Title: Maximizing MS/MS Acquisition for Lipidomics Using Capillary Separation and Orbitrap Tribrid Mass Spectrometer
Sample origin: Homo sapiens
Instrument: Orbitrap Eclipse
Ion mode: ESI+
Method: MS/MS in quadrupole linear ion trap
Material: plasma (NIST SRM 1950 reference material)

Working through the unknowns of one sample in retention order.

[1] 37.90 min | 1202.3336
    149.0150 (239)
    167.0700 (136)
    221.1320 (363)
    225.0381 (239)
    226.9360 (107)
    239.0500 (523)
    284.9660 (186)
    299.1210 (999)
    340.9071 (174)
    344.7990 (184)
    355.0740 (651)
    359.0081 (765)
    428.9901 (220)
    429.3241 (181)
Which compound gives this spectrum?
Likely siloxane background ion. A better scan would help confirm this. (p = 0.93)

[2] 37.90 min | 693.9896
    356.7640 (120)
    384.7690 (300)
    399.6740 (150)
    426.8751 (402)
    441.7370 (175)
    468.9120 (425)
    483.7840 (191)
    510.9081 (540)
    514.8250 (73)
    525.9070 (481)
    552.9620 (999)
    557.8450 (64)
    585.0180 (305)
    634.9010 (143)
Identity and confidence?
Likely inorganic or metal-containing ion. (p = 0.65)

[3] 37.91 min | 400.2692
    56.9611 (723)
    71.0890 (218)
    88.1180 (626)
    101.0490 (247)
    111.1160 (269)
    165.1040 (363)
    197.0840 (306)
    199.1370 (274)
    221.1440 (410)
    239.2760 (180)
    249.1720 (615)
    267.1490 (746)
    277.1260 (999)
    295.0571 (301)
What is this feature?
Ion formula probably C21H38NO6+. A better scan would help confirm this. Some main peaks are unassigned, so the spectrum may be mixed.

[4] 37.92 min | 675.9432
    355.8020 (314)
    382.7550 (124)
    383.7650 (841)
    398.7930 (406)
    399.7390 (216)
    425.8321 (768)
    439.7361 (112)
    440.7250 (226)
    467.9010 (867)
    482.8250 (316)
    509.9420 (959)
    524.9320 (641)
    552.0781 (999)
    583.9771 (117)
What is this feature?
Likely inorganic or metal-containing ion. (p = 0.65)

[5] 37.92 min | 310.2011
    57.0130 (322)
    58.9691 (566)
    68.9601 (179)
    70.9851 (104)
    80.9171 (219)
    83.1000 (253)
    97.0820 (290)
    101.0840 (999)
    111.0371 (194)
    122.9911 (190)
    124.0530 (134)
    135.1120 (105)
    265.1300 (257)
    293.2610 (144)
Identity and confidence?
Ion formula probably C17H28NO4+. Some main peaks are unassigned, so the spectrum may be mixed.

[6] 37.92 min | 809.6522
    86.1011 (64)
    146.8740 (54)
    184.0831 (999) (C8H12N2O3+•)
    185.1071 (114) (C12H13N2+)
    604.5911 (48)
    626.6091 (269)
    750.5820 (123)
Annotation?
Probably SM 42:4;O2, C47H89N2O6P, as [M+H]+. A better scan would help confirm this. (p = 0.72)

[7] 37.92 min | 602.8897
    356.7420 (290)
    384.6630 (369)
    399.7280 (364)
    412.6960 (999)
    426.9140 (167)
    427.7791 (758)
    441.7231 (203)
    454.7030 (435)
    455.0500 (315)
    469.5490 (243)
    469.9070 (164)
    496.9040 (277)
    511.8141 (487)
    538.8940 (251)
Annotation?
Likely inorganic or metal-containing ion. (p = 0.65)

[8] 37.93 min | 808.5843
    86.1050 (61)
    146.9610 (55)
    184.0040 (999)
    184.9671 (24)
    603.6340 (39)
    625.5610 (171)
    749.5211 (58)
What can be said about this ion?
Ion formula probably C46H83NO8P+.

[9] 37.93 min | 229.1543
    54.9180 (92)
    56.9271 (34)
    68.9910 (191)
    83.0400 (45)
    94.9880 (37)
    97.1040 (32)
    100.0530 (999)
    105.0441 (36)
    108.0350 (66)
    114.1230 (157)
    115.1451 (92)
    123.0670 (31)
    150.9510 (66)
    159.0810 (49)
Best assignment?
Ion formula probably C11H21N2O3+. A better scan would help confirm this.

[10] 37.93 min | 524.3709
    56.9940 (28)
    81.0230 (26)
    85.9540 (48)
    95.1100 (26)
    97.0240 (32)
    104.0580 (619)
    149.0730 (27)
    184.1120 (999) (C13H14N+)
    191.1661 (24)
    219.1730 (47) (C15H23O+)
    237.1670 (52)
    506.3430 (59)
    506.6590 (42)
    507.4160 (22)
Annotation?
Ion formula probably C26H55NO7P+. A better scan would help confirm this. (p = 0.83)

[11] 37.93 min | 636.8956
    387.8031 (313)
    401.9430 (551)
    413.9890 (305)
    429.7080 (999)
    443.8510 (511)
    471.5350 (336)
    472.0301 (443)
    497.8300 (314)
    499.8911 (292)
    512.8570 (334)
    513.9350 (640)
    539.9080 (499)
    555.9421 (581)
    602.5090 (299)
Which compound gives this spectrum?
Likely inorganic or metal-containing ion. (p = 0.65)

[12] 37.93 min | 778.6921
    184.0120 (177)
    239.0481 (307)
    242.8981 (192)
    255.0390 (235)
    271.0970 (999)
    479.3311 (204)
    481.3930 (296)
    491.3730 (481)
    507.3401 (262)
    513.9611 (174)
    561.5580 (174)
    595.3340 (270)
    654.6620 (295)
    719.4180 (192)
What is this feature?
Ion formula probably C48H92NO6+.

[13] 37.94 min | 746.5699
    86.0210 (28)
    124.9610 (24)
    184.0960 (999) (C9H14NO3+)
    185.1060 (75)
    286.2881 (246)
    335.3200 (23)
    605.6240 (56)
    622.5010 (71)
Identity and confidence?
Ion C41H81NO8P+, likely [M+H]+ of C41H80NO8P; structure open. A better scan would help confirm this. (p = 0.70)

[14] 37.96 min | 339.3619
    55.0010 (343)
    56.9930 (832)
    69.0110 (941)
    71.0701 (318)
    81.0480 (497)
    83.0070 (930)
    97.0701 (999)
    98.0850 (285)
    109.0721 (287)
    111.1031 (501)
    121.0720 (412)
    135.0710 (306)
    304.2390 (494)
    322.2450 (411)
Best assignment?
No confident formula. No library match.

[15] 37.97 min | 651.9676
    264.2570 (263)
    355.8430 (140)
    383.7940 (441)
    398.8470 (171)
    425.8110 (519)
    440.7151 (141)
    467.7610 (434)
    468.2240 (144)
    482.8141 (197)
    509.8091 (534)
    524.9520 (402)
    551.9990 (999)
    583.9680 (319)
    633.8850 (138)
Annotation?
Likely inorganic or metal-containing ion. (p = 0.65)

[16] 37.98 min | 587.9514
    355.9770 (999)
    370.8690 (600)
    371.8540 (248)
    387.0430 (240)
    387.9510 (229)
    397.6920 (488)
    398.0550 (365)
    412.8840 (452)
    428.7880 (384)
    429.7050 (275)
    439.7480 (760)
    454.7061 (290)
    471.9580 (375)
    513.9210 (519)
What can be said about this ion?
Likely inorganic or metal-containing ion. (p = 0.65)

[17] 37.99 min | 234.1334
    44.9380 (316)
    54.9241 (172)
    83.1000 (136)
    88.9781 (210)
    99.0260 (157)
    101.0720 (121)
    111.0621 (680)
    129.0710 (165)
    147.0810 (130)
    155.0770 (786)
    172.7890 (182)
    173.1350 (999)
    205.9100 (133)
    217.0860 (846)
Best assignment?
Ion formula probably C10H20NO5+. A better scan would help confirm this. Some main peaks are unassigned, so the spectrum may be mixed.

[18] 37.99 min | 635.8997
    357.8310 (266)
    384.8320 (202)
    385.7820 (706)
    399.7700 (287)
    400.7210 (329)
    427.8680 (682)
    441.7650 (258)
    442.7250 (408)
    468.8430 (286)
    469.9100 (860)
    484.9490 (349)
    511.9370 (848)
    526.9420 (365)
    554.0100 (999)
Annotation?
Likely inorganic or metal-containing ion. (p = 0.65)

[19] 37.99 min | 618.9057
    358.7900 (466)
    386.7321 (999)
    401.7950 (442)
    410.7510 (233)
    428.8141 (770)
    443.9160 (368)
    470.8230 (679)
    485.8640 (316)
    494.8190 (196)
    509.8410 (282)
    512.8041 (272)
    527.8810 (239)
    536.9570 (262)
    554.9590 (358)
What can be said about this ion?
Likely inorganic or metal-containing ion. (p = 0.65)

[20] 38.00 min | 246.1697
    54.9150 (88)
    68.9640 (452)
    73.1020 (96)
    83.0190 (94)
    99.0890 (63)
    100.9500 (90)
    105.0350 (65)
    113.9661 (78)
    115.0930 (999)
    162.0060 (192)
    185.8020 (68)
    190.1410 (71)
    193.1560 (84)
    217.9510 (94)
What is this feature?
Ion formula probably C12H24NO4+. Some main peaks are unassigned, so the spectrum may be mixed.

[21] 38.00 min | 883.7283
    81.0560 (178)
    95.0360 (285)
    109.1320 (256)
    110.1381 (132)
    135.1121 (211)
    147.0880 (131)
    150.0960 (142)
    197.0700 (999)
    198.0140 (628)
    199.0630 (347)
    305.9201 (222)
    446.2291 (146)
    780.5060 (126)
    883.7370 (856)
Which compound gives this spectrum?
No confident formula. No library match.

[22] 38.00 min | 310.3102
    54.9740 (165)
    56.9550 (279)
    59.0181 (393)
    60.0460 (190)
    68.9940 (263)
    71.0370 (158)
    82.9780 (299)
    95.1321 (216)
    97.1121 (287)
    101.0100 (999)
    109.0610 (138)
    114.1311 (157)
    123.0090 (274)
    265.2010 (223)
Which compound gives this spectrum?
Ion formula probably C20H40NO+. Some main peaks are unassigned, so the spectrum may be mixed.

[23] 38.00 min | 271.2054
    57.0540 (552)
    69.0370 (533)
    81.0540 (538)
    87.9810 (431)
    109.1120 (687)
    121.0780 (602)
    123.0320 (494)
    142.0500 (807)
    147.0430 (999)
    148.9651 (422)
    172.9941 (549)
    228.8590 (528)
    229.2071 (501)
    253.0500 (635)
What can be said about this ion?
No confident formula. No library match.

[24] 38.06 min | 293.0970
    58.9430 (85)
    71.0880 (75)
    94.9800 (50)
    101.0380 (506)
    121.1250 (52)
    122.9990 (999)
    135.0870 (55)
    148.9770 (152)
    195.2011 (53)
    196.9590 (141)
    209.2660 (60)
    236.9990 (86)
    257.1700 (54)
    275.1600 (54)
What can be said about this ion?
Ion formula probably C19H14FO2+. A better scan would help confirm this. Some main peaks are unassigned, so the spectrum may be mixed.

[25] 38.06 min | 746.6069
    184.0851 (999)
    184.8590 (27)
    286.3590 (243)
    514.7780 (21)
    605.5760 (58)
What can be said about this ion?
Ion formula probably C42H85NO7P+. (p = 0.68)

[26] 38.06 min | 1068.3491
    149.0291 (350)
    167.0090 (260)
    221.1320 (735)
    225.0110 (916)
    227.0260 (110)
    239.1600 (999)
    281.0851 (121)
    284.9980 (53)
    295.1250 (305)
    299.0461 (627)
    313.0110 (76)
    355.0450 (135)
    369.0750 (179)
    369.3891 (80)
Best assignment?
Likely siloxane background ion. A better scan would help confirm this. (p = 0.93)

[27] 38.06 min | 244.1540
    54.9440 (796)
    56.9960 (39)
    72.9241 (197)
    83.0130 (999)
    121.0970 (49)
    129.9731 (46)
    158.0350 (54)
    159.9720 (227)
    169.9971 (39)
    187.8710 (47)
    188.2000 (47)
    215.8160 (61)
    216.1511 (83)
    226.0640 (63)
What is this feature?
Ion formula probably C12H22NO4+.

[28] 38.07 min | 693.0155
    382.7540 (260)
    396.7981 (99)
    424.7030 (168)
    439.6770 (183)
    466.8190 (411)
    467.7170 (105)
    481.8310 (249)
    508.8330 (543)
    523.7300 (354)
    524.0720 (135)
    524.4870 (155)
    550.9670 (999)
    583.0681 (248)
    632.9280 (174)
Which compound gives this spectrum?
Likely inorganic or metal-containing ion. (p = 0.65)

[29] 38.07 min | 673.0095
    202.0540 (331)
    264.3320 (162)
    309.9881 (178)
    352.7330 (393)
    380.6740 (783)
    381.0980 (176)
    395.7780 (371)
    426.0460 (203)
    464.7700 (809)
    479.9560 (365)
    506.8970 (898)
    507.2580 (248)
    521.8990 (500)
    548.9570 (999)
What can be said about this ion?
Likely inorganic or metal-containing ion. (p = 0.65)
